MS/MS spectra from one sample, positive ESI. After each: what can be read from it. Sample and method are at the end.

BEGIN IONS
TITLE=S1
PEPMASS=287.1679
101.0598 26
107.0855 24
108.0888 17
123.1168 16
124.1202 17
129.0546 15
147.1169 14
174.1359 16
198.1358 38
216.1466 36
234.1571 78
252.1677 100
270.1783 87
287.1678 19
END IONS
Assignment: Best ion formula, uncertain: C15H27O3S+. This ion alone may not settle the call. Much of the strong signal is not assigned to this ion. Retention 7.2 min.

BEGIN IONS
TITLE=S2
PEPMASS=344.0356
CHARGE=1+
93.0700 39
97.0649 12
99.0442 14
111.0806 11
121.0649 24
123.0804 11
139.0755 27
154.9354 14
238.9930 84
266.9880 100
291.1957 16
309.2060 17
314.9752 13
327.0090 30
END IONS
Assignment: Best ion formula, uncertain: C11H15BrN5O3+. (p = 0.56). Retention 7.7 min.
Fragment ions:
93.0700 C7H9+
97.0649 C6H9O+
99.0442 C5H7O2+
111.0806 C7H11O+
121.0649 C8H9O+
139.0755 C8H11O2+
238.9930 C8H8BrN4+
266.9880 C9H8BrN4O+
327.0090 C11H12BrN4O3+

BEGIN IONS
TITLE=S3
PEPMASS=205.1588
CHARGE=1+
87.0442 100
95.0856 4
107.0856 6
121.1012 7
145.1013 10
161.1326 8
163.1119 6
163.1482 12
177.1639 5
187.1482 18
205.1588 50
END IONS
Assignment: Ion formula C14H21O+; adduct and structure open. Much of the strong signal is not assigned to this ion. Retention 7.4 min.

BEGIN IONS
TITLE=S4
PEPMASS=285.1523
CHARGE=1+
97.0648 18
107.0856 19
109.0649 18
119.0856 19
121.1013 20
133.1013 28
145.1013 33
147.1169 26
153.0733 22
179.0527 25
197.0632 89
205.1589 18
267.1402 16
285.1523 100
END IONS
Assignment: Likely formula C15H24O3S ([M+H]+, ion C15H25O3S+). This scan alone may not settle the call. (p = 0.84). Retention 7.8 min.
Fragment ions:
97.0648 C6H9O+
107.0856 C8H11+
109.0649 C7H9O+
119.0856 C9H11+
145.1013 C11H13+
147.1169 C11H15+
153.0733 C9H13S+
197.0632 C10H13O2S+
205.1589 C14H21O+
285.1523 C15H25O3S+ precursor

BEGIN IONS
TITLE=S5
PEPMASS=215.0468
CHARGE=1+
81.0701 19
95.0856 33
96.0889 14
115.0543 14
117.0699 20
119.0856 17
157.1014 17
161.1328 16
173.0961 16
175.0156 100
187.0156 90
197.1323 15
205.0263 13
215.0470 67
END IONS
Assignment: Likely formula C9H11O4P ([M+H]+, ion C9H12O4P+). (p = 0.86). Retention 7.3 min.
Fragment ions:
81.0701 C6H9+
95.0856 C7H11+
115.0543 C9H7+
117.0699 C9H9+
119.0856 C9H11+
175.0156 C6H8O4P+
187.0156 C7H8O4P+
215.0470 C9H12O4P+ precursor

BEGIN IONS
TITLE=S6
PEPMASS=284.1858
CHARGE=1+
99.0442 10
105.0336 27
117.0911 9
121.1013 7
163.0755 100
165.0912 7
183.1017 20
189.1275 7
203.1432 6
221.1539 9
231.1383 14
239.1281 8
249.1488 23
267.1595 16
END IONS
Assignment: Likely formula C15H22O4 ([M+NH4]+, ion C15H26NO4+). (p = 0.97). Retention 7.7 min.
Fragment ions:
99.0442 C5H7O2+
105.0336 C7H5O+
117.0911 C6H13O2+
165.0912 C10H13O2+
183.1017 C10H15O3+
189.1275 C13H17O+
203.1432 C14H19O+
221.1539 C14H21O2+
231.1383 C15H19O2+
239.1281 C13H19O4+
249.1488 C15H21O3+
267.1595 C15H23O4+

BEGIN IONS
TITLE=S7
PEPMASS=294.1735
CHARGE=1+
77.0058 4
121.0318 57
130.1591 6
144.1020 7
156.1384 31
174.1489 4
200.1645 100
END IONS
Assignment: Likely formula C13H27NO4S ([M+H]+, ion C13H28NO4S+). (p = 0.85). Retention 7.4 min.
Fragment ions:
77.0058 C2H5OS+
121.0318 C4H9O2S+
130.1591 C8H20N+
144.1020 C7H14NO2+
156.1384 C9H18NO+
174.1489 C9H20NO2+
200.1645 C11H22NO2+

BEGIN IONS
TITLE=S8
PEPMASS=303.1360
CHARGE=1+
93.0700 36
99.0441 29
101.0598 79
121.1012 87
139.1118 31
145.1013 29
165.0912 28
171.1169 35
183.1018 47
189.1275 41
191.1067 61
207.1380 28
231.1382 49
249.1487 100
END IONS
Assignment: Small ions: 171.1169 C13H15+, 165.0912 C10H13O2+, 145.1013 C11H13+, 139.1118 C9H15O+, 101.0598 C5H9O2+, 99.0441 C5H7O2+, 93.0700 C7H9+. Ranked ion formulas (unconfirmed): C15H24ClO4+ (score 0.21, explains 100%). Retention 7.8 min.

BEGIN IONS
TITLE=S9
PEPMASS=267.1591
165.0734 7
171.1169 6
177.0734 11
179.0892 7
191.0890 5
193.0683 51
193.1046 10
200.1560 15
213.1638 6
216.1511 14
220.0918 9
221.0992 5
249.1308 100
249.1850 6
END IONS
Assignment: Ion formula C15H23O4+; adduct and structure open. This scan alone may not settle the call. Much of the strong signal is not assigned to this ion. Retention 7.6 min.

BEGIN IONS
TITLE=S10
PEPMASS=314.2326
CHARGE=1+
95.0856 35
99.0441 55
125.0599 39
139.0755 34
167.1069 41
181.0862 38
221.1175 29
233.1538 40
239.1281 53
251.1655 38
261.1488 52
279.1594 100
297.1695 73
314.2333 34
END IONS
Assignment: Best ion formula, uncertain: C17H32NO4+. This scan alone may not settle the call. (p = 0.80). Retention 7.3 min.
Fragment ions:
95.0856 C7H11+
99.0441 C5H7O2+
125.0599 C7H9O2+
139.0755 C8H11O2+
167.1069 C10H15O2+
233.1538 C15H21O2+
314.2333 C17H32NO4+ precursor

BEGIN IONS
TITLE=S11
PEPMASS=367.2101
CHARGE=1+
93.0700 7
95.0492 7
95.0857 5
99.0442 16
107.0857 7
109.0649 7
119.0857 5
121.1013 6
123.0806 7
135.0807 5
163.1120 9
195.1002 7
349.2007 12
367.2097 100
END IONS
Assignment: Best ion formula, uncertain: C18H32NaO6+. (p = 0.77). Retention 7.6 min.
Fragment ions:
93.0700 C7H9+
95.0492 C6H7O+
95.0857 C7H11+
99.0442 C5H7O2+
107.0857 C8H11+
109.0649 C7H9O+
119.0857 C9H11+
163.1120 C11H15O+
195.1002 C9H16NaO3+
367.2097 C18H32NaO6+ precursor

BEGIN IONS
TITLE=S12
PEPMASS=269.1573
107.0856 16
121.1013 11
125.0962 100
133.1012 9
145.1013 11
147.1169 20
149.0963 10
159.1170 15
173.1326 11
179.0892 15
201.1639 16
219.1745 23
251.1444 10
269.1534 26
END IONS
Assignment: Likely formula C15H24O2S ([M+H]+, ion C15H25O2S+). (p = 0.72). Retention 7.8 min.
Fragment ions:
107.0856 C8H11+
125.0962 C8H13O+
145.1013 C11H13+
147.1169 C11H15+
159.1170 C12H15+
173.1326 C13H17+
179.0892 C11H15S+
201.1639 C15H21+
219.1745 C15H23O+

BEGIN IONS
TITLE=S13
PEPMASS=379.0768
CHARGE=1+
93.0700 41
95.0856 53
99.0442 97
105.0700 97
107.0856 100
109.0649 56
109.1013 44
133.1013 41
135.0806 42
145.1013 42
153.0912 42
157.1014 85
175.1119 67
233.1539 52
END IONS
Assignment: Small ions: 157.1014 C12H13+, 153.0912 C9H13O2+, 145.1013 C11H13+, 109.1013 C8H13+, 109.0649 C7H9O+, 107.0856 C8H11+, 105.0700 C8H9+, 99.0442 C5H7O2+, 95.0856 C7H11+, 93.0700 C7H9+. Ranked ion formulas (unconfirmed): C19H20ClO4S+ (score 0.11, explains 91%); C16H15N2O9+ (score 0.10, explains 82%). Retention 7.7 min.

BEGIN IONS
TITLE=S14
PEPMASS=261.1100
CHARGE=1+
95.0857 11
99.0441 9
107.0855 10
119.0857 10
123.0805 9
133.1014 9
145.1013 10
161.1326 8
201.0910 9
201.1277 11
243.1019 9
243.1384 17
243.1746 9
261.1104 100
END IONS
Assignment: Likely formula C13H18O4 ([M+Na]+, ion C13H18NaO4+). (p = 0.80). Retention 7.6 min.
Fragment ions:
95.0857 C7H11+
99.0441 C5H7O2+
107.0855 C8H11+
119.0857 C9H11+
145.1013 C11H13+
201.0910 C13H13O2+
261.1104 C13H18NaO4+ precursor

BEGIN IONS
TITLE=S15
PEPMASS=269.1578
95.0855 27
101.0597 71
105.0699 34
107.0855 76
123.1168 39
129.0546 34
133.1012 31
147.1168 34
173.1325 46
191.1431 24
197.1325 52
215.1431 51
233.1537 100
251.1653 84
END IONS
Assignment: Best ion formula, uncertain: C15H25O2S+. This scan alone may not settle the call. (p = 0.85). Retention 7.3 min.
Fragment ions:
95.0855 C7H11+
101.0597 C5H9O2+
105.0699 C8H9+
107.0855 C8H11+
123.1168 C9H15+
147.1168 C11H15+
173.1325 C13H17+
191.1431 C13H19O+
197.1325 C15H17+
215.1431 C15H19O+
233.1537 C15H21O2+

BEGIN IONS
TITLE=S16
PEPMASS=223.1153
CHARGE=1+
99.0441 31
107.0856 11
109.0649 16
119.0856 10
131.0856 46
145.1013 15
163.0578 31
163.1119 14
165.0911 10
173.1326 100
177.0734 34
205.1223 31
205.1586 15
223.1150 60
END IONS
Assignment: Likely formula C13H18OS ([M+H]+, ion C13H19OS+). (p = 0.79). Retention 7.9 min.
Fragment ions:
107.0856 C8H11+
109.0649 C7H9O+
119.0856 C9H11+
131.0856 C10H11+
145.1013 C11H13+
163.0578 C10H11S+
163.1119 C11H15O+
173.1326 C13H17+
177.0734 C11H13S+
223.1150 C13H19OS+ precursor

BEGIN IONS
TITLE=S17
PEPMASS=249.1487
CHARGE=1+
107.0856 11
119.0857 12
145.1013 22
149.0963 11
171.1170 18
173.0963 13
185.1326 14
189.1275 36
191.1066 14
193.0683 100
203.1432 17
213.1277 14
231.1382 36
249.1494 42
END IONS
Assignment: Likely formula C15H20O3 ([M+H]+, ion C15H21O3+). (p = 0.78). Retention 7.5 min.
Fragment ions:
107.0856 C8H11+
119.0857 C9H11+
145.1013 C11H13+
171.1170 C13H15+
173.0963 C12H13O+
185.1326 C14H17+
189.1275 C13H17O+
191.1066 C12H15O2+
203.1432 C14H19O+
213.1277 C15H17O+
231.1382 C15H19O2+
249.1494 C15H21O3+ precursor

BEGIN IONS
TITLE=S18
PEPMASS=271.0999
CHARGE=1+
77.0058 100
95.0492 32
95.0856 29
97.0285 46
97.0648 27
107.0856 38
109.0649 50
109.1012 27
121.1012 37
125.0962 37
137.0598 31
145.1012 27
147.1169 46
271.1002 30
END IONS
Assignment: Ranked ion formulas (unconfirmed): C13H19O4S+ (score 0.71, explains 92%). Top candidate: [M+H]+ of C13H18O4S. If C13H19O4S+: assigned ions: 147.1169 C11H15+, 145.1012 C11H13+, 137.0598 C8H9O2+, 125.0962 C8H13O+, 109.1012 C8H13+, 109.0649 C7H9O+, 107.0856 C8H11+, 97.0648 C6H9O+, 97.0285 C5H5O2+, 95.0856 C7H11+, 95.0492 C6H7O+, 77.0058 C2H5OS+. Retention 7.6 min.

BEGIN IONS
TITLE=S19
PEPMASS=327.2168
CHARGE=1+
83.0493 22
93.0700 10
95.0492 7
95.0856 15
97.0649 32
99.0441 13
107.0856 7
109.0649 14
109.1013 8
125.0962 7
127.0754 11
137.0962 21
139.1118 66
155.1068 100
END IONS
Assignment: Likely formula C18H30O5 ([M+H]+, ion C18H31O5+). (p = 0.86). Retention 7.5 min.
Fragment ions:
83.0493 C5H7O+
93.0700 C7H9+
95.0492 C6H7O+
95.0856 C7H11+
97.0649 C6H9O+
99.0441 C5H7O2+
107.0856 C8H11+
109.0649 C7H9O+
109.1013 C8H13+
125.0962 C8H13O+
127.0754 C7H11O2+
137.0962 C9H13O+
139.1118 C9H15O+
155.1068 C9H15O2+

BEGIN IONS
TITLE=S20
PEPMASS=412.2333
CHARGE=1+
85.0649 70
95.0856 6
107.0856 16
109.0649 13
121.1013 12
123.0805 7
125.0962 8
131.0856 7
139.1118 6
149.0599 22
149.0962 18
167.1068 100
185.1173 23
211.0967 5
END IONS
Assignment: Likely formula C21H30O7 ([M+NH4]+, ion C21H34NO7+). (p = 0.88). Retention 7.9 min.
Fragment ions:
85.0649 C5H9O+
95.0856 C7H11+
107.0856 C8H11+
109.0649 C7H9O+
125.0962 C8H13O+
131.0856 C10H11+
139.1118 C9H15O+
149.0599 C9H9O2+
167.1068 C10H15O2+
185.1173 C10H17O3+
211.0967 C11H15O4+

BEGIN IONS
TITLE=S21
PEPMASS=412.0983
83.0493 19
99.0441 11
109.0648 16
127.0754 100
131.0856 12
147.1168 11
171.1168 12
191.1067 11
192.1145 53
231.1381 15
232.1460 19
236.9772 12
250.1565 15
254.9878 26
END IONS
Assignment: Small ions: 171.1168 C13H15+, 147.1168 C11H15+, 131.0856 C10H11+, 127.0754 C7H11O2+, 109.0648 C7H9O+, 99.0441 C5H7O2+, 83.0493 C5H7O+. Ranked ion formulas (unconfirmed): C12H24NNaO11P+ (score 0.12, explains 95%); C19H23ClNO5S+ (score 0.09, explains 100%). Retention 7.6 min.

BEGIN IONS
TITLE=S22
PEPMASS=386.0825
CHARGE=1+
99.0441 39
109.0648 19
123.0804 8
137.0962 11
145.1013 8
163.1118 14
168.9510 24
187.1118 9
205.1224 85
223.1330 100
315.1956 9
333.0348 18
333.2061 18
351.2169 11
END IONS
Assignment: Small ions: 163.1118 C11H15O+, 145.1013 C11H13+, 137.0962 C9H13O+, 109.0648 C7H9O+, 99.0441 C5H7O2+. Ranked ion formulas (unconfirmed): C10H22NNaO11P+ (score 0.13, explains 81%). Retention 7.3 min.

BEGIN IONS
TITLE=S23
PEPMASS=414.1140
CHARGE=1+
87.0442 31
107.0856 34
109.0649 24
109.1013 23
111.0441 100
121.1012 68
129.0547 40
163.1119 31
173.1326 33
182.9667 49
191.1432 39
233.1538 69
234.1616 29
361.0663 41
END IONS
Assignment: Small ions: 173.1326 C13H17+, 163.1119 C11H15O+, 129.0547 C6H9O3+, 111.0441 C6H7O2+, 109.1013 C8H13+, 109.0649 C7H9O+, 107.0856 C8H11+, 87.0442 C4H7O2+. Ranked ion formulas (unconfirmed): C19H25ClNO5S+ (score 0.12, explains 100%). Retention 7.6 min.

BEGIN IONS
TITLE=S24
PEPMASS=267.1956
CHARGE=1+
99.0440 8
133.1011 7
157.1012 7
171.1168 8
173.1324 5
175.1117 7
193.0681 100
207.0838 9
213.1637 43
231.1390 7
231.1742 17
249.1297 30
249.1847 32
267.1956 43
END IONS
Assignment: Likely formula C16H26O3 ([M+H]+, ion C16H27O3+). Retention 7.5 min.

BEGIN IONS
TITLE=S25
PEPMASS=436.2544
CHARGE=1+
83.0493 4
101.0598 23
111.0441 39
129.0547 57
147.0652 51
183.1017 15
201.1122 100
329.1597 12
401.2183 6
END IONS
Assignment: Tentatively (AA-BD)2 linear, O=C(O)CCCCC(=O)OCCCCOC(=O)CCCCC(=O)OCCCCO (C20H34O9, [M+NH4]+). Likely class: Hydroxy acids and derivatives. (p = 0.63). Retention 7.5 min.
Fragment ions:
83.0493 C5H7O+
101.0598 C5H9O2+
111.0441 C6H7O2+
129.0547 C6H9O3+
147.0652 C6H11O4+
183.1017 C10H15O3+
201.1122 C10H17O4+
401.2183 C20H33O8+
Structure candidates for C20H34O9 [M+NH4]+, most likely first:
(AA-BD)2 linear, O=C(O)CCCCC(=O)OCCCCOC(=O)CCCCC(=O)OCCCCO, p=63%
other, p=37%

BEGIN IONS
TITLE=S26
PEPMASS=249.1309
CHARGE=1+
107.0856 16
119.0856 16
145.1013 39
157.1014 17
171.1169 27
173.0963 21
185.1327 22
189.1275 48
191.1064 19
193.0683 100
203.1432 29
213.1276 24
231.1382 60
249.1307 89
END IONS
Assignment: Best ion formula, uncertain: C15H21OS+. This ion alone may not settle the call. (p = 0.88). Retention 7.5 min.
Fragment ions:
107.0856 C8H11+
119.0856 C9H11+
145.1013 C11H13+
157.1014 C12H13+
171.1169 C13H15+
173.0963 C12H13O+
185.1327 C14H17+
189.1275 C13H17O+
193.0683 C11H13OS+
203.1432 C14H19O+
213.1276 C15H17O+
249.1307 C15H21OS+ precursor

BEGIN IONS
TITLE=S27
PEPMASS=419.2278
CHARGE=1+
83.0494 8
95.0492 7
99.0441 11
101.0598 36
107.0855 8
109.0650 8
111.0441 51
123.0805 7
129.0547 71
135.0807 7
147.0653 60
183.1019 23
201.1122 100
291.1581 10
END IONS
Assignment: Tentatively (AA-BD)2 linear, O=C(O)CCCCC(=O)OCCCCOC(=O)CCCCC(=O)OCCCCO (C20H34O9, [M+H]+). (p = 0.59). Retention 7.5 min.
Fragment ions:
83.0494 C5H7O+
95.0492 C6H7O+
99.0441 C5H7O2+
101.0598 C5H9O2+
107.0855 C8H11+
109.0650 C7H9O+
111.0441 C6H7O2+
129.0547 C6H9O3+
147.0653 C6H11O4+
183.1019 C10H15O3+
201.1122 C10H17O4+
Structure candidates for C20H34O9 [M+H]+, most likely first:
(AA-BD)2 linear, O=C(O)CCCCC(=O)OCCCCOC(=O)CCCCC(=O)OCCCCO, p=59%
other, p=41%

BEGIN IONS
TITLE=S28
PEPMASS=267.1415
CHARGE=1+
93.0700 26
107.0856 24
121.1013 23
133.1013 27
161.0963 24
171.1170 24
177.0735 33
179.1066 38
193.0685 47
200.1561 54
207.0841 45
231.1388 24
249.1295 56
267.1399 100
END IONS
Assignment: Small ions: 107.0856 C8H11+, 93.0700 C7H9+. Retention 7.7 min.

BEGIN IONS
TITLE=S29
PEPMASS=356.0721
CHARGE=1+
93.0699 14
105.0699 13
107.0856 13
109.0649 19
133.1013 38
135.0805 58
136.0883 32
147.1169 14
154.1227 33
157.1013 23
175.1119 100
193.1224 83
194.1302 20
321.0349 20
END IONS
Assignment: Losses from the precursor: H2O + NH3 to 321.0349. Small ions: 154.1227 C9H16NO+, 147.1169 C11H15+, 109.0649 C7H9O+, 107.0856 C8H11+, 105.0699 C8H9+, 93.0699 C7H9+. Ranked ion formulas (unconfirmed): C16H19ClNO4S+ (score 0.37, explains 100%). Retention 7.9 min.

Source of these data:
Source given for the study: environmental samples
Instrument: Q Exactive
Study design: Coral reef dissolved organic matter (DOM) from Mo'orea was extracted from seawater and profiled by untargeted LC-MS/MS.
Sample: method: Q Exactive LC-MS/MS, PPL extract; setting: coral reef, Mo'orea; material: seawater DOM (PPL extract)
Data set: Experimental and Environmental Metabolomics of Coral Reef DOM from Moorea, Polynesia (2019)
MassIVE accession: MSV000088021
